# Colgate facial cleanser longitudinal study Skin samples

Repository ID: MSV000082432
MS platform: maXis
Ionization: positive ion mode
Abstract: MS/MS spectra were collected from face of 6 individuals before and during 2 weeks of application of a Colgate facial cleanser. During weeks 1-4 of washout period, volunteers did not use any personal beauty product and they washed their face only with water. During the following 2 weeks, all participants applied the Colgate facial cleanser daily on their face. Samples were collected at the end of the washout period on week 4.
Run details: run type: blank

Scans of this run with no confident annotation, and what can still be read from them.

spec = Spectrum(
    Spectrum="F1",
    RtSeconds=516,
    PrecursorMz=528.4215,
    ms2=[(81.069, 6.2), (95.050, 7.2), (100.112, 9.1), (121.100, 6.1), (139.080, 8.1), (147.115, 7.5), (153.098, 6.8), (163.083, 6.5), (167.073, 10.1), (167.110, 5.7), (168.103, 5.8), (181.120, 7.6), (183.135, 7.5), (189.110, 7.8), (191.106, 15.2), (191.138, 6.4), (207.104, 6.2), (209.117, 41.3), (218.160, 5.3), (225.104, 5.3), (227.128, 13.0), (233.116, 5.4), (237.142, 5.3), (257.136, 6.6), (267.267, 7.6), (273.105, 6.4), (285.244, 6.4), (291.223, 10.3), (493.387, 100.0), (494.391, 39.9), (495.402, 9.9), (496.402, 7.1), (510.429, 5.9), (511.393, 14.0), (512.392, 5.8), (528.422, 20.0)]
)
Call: Neutral losses: NH3 to 511.393, H2O + NH3 to 493.387. Low-mass fragments fit 168.103 C9H14NO2+, 100.112 C6H14N+, 95.050 C6H7O+.

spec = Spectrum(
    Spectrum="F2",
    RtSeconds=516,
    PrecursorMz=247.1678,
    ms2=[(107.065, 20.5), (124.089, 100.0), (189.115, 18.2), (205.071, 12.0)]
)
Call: Ion formula probably C12H19N6+. A better scan would help confirm this. Much of the strong signal is not assigned to this ion.

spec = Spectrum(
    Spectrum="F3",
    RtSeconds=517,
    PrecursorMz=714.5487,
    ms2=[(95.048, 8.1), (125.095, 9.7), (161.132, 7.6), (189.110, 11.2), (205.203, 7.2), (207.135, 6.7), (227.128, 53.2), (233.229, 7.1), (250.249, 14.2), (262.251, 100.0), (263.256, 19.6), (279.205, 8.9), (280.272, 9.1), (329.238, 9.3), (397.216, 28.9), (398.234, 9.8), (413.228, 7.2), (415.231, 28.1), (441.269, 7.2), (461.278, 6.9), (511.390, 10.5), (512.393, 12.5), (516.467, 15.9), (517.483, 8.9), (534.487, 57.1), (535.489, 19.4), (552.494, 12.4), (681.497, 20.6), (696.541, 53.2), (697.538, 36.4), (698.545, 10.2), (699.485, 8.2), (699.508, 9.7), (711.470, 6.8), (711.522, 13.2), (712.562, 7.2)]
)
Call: Likely formula C40H75NO9 ([M+H]+, ion C40H76NO9+). Class: Sphingolipids. Confidence 0.75.
Peak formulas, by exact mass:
  95.048: C6H7O+
  125.095: C8H13O+
  161.132: C12H17+
  227.128: C12H19O4+
  262.251: C18H32N+
  415.231: C21H35O8+
  512.393: C29H54NO6+
  517.483: C31H65O5+ (C9H11NO4 lost)
  534.487: C34H64NO3+ (C6H12O6 lost)
  552.494: C34H66NO4+ (C6H10O5 lost)
  696.541: C40H74NO8+ (H2O lost)
